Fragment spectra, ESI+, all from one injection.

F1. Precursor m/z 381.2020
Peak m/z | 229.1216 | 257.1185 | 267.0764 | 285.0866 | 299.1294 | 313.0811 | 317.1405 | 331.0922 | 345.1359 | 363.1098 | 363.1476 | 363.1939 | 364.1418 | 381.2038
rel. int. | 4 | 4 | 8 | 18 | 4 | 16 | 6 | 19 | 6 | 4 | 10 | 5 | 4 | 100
No confident formula. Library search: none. Eluted at 4.0 min.

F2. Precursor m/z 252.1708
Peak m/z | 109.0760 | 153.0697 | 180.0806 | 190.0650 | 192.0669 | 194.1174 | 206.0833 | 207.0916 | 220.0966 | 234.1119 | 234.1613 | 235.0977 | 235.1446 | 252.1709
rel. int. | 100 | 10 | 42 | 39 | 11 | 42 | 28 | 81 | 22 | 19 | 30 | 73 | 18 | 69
Neutral losses: NH3 to 235.1446. Ion formula probably C13H22N3O2+. Another ion of the same compound would help confirm this. Some main peaks are unassigned, so the spectrum may be mixed. Eluted at 4.0 min.

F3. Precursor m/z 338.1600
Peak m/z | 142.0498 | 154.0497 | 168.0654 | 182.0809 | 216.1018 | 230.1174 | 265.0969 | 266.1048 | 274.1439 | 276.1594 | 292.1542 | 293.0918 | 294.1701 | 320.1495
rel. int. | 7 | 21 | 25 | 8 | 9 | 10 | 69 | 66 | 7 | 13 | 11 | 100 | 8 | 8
Neutral losses: CH2O2 to 292.1542. By mass alone: 168.0654 C8H10NO3+, 154.0497 C7H8NO3+, 142.0498 C6H8NO3+. No confident formula. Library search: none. Eluted at 4.1 min.

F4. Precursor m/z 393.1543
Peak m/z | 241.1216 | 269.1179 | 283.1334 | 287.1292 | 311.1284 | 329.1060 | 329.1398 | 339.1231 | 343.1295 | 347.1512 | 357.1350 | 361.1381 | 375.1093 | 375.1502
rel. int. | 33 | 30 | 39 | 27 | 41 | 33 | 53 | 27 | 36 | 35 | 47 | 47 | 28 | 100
Neutral losses: 3 H2O to 339.1231. No confident formula. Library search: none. Eluted at 4.0 min.

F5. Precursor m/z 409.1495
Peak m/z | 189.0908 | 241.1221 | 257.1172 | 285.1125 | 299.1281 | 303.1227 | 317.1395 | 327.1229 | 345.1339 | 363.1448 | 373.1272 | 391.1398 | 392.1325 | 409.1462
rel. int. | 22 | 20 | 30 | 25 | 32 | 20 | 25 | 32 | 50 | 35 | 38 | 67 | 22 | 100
Neutral losses: H2O to 391.1398, 2 H2O to 373.1272, CH2O2 to 363.1448, CH2O2 + H2O to 345.1339. No confident formula. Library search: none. Eluted at 4.2 min.

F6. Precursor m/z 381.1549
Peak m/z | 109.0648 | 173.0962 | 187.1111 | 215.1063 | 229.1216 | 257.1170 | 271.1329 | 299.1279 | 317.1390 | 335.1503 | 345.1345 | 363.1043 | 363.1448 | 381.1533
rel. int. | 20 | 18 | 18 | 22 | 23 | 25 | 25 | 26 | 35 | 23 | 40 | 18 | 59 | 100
Neutral losses: H2O to 363.1448, 2 H2O to 345.1345, CH2O2 to 335.1503, CH2O2 + H2O to 317.1390. Fragment formulas: 317.1390 C18H21O5+, 299.1279 C18H19O4+, 271.1329 C17H19O3+, 257.1170 C16H17O3+. Ion formula probably C19H25O8+. Confidence 0.84. Eluted at 4.2 min.

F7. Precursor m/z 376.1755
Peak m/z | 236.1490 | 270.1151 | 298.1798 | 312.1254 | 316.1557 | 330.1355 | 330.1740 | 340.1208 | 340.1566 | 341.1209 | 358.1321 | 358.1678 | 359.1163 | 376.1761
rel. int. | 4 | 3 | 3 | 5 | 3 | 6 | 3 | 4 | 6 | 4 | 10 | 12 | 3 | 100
Ion formula probably C20H26NO6+. Another ion of the same compound would help confirm this. Eluted at 4.1 min.

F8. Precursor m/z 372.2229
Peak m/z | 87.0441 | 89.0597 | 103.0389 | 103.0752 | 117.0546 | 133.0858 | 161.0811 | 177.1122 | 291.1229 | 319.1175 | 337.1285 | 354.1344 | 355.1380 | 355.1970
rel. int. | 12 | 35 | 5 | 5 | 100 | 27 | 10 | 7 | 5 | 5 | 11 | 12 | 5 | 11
Neutral losses: NH3 to 355.1970. Likely COC(=O)COCCOCCOCCOCCOCCOCCO (C15H30O9, [M+NH4]+). Confidence 0.71. Eluted at 4.1 min.
Structure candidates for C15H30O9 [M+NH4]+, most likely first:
COC(=O)COCCOCCOCCOCCOCCOCCO (0.71)
O=C(O)CCOCCOCCOCCOCCOCCOCCO (0.05)
other (0.24)

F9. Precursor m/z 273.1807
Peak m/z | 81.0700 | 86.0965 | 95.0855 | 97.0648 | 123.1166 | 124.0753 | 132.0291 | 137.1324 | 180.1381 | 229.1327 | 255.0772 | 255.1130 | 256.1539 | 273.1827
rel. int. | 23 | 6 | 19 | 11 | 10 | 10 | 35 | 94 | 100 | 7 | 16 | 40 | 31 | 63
Neutral losses: NH3 to 256.1539. Main product ions: 256.1539 C13H22NO4+, 180.1381 C11H18NO+, 137.1324 C10H17+, 132.0291 C4H6NO4+. C13H25N2O4+; most likely C13H21NO4 as [M+NH4]+. No structure assigned. Confidence 0.72. Eluted at 4.0 min.

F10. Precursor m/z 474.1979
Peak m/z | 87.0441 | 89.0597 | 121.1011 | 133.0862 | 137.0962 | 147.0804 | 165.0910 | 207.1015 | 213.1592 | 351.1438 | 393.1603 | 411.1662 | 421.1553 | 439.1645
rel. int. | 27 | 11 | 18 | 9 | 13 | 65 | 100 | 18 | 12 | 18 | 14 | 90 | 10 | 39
Ion formula probably C21H32NO11+. Confidence 0.79. Eluted at 3.9 min.

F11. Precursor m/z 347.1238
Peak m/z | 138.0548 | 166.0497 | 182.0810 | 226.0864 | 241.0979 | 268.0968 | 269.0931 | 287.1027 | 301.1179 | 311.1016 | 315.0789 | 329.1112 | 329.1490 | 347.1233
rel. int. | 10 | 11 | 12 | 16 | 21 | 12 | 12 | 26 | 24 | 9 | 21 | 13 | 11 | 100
Neutral losses: 2 H2O to 311.1016, CH2O2 to 301.1179, C2H4O2 to 287.1027. C17H19N2O6+; most likely C17H18N2O6 as [M+H]+. No structure assigned. Confidence 0.84. Eluted at 4.1 min.
Structure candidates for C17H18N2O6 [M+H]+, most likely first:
Miraxanthin V, O=C(O)C1=CC(=CC=NCCc2ccc(O)c(O)c2)CC(C(=O)O)N1 (0.19)
O=Cc1cc(CCC(=O)O)c(Cc2[nH]c(C=O)cc2CCC(=O)O)[nH]1 (0.10)
O=C(O)C1CC(C=CNC(Cc2ccc(O)c(O)c2)C(=O)O)=CC=N1 (in silico) (0.03)
other (0.68)

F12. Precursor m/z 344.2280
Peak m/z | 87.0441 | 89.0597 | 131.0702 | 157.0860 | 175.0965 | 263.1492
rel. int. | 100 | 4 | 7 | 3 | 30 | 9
Tentatively heptaethylene glycol, OCCOCCOCCOCCOCCOCCOCCO (C14H30O8, [M+NH4]+). Confidence 0.68. Eluted at 4.0 min.
Structure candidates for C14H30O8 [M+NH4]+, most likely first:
heptaethylene glycol, OCCOCCOCCOCCOCCOCCOCCO (0.68)
other (0.32)

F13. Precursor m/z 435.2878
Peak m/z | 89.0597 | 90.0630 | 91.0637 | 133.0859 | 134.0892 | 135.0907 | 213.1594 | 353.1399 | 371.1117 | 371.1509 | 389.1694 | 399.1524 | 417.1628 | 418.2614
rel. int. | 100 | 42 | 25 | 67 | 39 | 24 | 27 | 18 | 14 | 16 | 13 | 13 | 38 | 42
Neutral losses: NH3 to 418.2614. By mass alone: 133.0859 C6H13O3+, 89.0597 C4H9O2+. Commonly read as 133.0859 (polyethylene glycol unit), 89.0597 (polyethylene glycol unit), though other structures fit. No confident formula. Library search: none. Eluted at 3.9 min.

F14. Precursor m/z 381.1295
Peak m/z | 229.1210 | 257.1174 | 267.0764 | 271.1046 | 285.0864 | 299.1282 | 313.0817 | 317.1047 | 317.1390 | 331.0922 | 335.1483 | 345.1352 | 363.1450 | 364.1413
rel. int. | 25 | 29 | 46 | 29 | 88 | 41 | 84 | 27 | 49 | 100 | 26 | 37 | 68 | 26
C17H21N2O8+; most likely C17H20N2O8 as [M+H]+. No structure assigned. A better scan would help confirm this. Confidence 0.82. Eluted at 4.0 min.

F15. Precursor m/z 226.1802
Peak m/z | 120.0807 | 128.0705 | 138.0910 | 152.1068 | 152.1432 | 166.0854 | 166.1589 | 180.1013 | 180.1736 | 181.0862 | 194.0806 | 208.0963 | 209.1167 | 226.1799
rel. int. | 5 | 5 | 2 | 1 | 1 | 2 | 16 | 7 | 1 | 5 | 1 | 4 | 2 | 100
Neutral losses: C2H4O2 to 166.1589. Ion formula probably C13H24NO2+. Confidence 0.85. Eluted at 4.0 min.

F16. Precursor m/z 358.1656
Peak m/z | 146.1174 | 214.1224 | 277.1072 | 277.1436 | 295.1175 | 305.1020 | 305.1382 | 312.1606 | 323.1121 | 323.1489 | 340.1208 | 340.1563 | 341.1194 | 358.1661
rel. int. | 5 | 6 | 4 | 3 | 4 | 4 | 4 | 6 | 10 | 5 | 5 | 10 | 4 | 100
Neutral losses: CH2O2 to 312.1606. Fragments: 305.1382 C17H21O5+, 277.1436 C16H21O4+, 277.1072 C15H17O5+, 214.1224 C14H16NO+, 146.1174 C7H16NO2+. The ion is C20H24NO5+. Eluted at 4.3 min.

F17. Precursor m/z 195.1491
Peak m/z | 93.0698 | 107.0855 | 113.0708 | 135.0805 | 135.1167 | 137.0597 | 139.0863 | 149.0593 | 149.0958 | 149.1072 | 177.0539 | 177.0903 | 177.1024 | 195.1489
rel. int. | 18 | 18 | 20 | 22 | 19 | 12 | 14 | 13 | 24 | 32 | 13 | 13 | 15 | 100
Neutral losses: C2H6O to 149.1072, C4H8 to 139.0863. Ion formula probably C11H19N2O+. Confidence 0.65. Eluted at 3.9 min.

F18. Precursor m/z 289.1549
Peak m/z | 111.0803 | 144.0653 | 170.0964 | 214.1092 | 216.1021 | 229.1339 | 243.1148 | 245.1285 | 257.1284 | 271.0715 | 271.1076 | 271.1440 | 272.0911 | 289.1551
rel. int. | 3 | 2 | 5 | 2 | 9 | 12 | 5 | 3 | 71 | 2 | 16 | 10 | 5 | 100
Neutral losses: H2O to 271.1440, CH4O to 257.1284, C2H4O2 to 229.1339. Assigned ions: 271.1440 C16H19N2O2+, 257.1284 C15H17N2O2+, 229.1339 C14H17N2O+, 216.1021 C13H14NO2+. Tentatively COC(=O)c1ccc(C)cc1C1=NC(C)(C(C)C)C(=O)N1 (C16H20N2O3, [M+H]+). Confidence 0.58. Eluted at 4.0 min.
Structure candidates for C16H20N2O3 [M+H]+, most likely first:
COC(=O)c1ccc(C)cc1C1=NC(C)(C(C)C)C(=O)N1 (0.58)
Imazamethabenz methyl (meta), COC(=O)c1cc(C)ccc1C1=NC(C)(C(C)C)C(=O)N1 (0.16)
Rollipyrrole, C=CC1=C(C)C(=O)NC1(C=C1NC(=O)C(CC)=C1C)OC (0.06)
CCC1=C(C)C(=O)NC1=Cc1[nH]c(C)c(C(=O)OC)c1C (0.04)
other (0.16)

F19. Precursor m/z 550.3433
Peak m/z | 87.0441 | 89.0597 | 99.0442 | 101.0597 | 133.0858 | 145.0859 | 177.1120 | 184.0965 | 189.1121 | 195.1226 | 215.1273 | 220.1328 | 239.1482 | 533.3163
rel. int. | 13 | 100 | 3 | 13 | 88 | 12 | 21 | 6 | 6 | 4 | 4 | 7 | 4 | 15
Neutral losses: NH3 to 533.3163. Fragments: 533.3163 C23H49O13+, 177.1120 C8H17O4+, 133.0858 C6H13O3+, 89.0597 C4H9O2+. Tentatively OCCOCCOCCOCC(COCCOCCO)(COCCOCCO)COCCOCCO or a related isomer (C23H48O13, [M+NH4]+). Confidence 0.51. Eluted at 4.0 min.

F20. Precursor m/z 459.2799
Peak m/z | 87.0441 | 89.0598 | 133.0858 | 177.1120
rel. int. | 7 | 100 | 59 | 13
Main product ions: 177.1120 C8H17O4+, 133.0858 C6H13O3+, 89.0598 C4H9O2+, 87.0441 C4H7O2+. Likely decaethylene glycol, OCCOCCOCCOCCOCCOCCOCCOCCOCCOCCO (C20H42O11, [M+H]+). Class: Organooxygen compounds. Confidence 0.89. Eluted at 4.1 min.
Structure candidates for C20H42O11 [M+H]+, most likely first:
decaethylene glycol, OCCOCCOCCOCCOCCOCCOCCOCCOCCOCCO (0.89)
other (0.11)

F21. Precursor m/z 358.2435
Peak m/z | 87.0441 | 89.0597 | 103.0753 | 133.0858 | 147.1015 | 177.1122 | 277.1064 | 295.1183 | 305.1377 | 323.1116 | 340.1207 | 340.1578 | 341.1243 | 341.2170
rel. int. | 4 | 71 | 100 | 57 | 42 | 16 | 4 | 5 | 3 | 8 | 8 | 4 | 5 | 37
Neutral losses: NH3 to 341.2170. Likely COCCOCCOCCOCCOCCOCCOCCO (C15H32O8, [M+NH4]+). Class: Organooxygen compounds. Confidence 0.74. Eluted at 4.0 min.
Structure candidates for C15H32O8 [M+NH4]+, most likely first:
COCCOCCOCCOCCOCCOCCOCCO (0.74)
other (0.26)

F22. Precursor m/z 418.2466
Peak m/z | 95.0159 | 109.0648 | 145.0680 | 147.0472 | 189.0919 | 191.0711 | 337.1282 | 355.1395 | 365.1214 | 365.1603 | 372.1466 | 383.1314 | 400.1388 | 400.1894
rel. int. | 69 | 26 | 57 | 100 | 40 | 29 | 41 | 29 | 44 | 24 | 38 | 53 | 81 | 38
By mass alone: 109.0648 C7H9O+. No confident formula. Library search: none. Eluted at 4.2 min.

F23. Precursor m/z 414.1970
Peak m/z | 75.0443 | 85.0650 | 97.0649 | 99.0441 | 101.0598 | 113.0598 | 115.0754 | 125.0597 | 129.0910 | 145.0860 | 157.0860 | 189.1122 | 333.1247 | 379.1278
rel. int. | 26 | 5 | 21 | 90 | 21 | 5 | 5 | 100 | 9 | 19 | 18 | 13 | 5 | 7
C16H32NO11+; most likely C16H28O11 as [M+NH4]+. No structure assigned. Confidence 0.77. Eluted at 4.2 min.

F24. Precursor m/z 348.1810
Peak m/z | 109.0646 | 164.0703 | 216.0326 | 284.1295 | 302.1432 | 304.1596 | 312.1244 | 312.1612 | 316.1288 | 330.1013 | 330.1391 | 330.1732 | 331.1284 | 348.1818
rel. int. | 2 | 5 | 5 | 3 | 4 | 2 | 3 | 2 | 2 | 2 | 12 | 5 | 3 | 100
By mass alone: 109.0646 C7H9O+. No confident formula. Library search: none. Eluted at 4.0 min.

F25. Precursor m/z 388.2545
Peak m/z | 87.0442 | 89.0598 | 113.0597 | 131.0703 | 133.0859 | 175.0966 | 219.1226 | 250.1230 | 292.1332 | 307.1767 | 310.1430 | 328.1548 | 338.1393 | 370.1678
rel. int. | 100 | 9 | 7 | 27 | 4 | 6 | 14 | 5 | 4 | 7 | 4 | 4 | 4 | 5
Tentatively Octaethylene glycol, OCCOCCOCCOCCOCCOCCOCCOCCO (C16H34O9, [M+NH4]+). Class: Organooxygen compounds. Confidence 0.64. Eluted at 4.3 min.
Structure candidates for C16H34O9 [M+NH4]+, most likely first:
Octaethylene glycol, OCCOCCOCCOCCOCCOCCOCCOCCO (0.64)
other (0.36)

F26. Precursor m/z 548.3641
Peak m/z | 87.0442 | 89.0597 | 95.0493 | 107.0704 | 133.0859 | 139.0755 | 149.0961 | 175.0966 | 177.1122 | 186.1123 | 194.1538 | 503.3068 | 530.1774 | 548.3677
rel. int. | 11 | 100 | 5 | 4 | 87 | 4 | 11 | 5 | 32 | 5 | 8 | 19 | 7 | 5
Neutral losses: C2H7N to 503.3068. C24H54NO12+; most likely C24H50O12 as [M+NH4]+. No structure assigned. Confidence 0.90. Eluted at 4.3 min.
Structure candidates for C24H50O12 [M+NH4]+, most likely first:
CCOCCOCCOCCOCCOCCOCCOCCOCCOCCOCCOCCO (in silico) (0.13)
other (0.87)

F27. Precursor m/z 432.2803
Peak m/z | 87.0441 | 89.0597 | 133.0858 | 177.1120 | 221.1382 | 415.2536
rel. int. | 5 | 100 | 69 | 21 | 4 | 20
Neutral losses: NH3 to 415.2536. Likely Nonaethylene glycol, OCCOCCOCCOCCOCCOCCOCCOCCOCCO (C18H38O10, [M+NH4]+). Class: Organooxygen compounds. Confidence 0.88. Eluted at 3.9 min.
Structure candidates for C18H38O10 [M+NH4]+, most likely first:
Nonaethylene glycol, OCCOCCOCCOCCOCCOCCOCCOCCOCCO (0.88)
other (0.12)

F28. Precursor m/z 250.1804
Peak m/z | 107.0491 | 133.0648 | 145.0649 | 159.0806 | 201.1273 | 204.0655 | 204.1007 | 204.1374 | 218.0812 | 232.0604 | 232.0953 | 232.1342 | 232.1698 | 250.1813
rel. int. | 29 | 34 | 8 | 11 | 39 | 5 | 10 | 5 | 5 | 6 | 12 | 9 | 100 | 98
Neutral losses: H2O to 232.1698. Tentatively N,O-Didesvenlafaxine, CNCC(c1ccc(O)cc1)C1(O)CCCCC1 (C15H23NO2, [M+H]+). Confidence 0.57. Eluted at 4.2 min.
Structure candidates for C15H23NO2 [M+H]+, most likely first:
N,O-Didesvenlafaxine, CNCC(c1ccc(O)cc1)C1(O)CCCCC1 (0.57)
other (0.43)

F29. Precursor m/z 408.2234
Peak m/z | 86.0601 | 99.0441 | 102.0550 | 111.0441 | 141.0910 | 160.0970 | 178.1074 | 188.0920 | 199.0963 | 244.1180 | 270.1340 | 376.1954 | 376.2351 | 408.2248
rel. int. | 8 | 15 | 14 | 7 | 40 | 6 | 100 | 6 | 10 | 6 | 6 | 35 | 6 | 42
Fragment formulas: 376.1954 C17H30NO8+, 178.1074 C7H16NO4+, 141.0910 C8H13O2+, 99.0441 C5H7O2+. Ion formula probably C18H34NO9+. Confidence 0.59. Eluted at 4.3 min.

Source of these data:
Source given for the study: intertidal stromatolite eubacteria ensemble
MS platform: Q Exactive
Method: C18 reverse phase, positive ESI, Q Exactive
Material: pool water (dissolved organic matter)
Extract: methanol (100%)
Setting: stromatolite barrage pool
Site: S2
Data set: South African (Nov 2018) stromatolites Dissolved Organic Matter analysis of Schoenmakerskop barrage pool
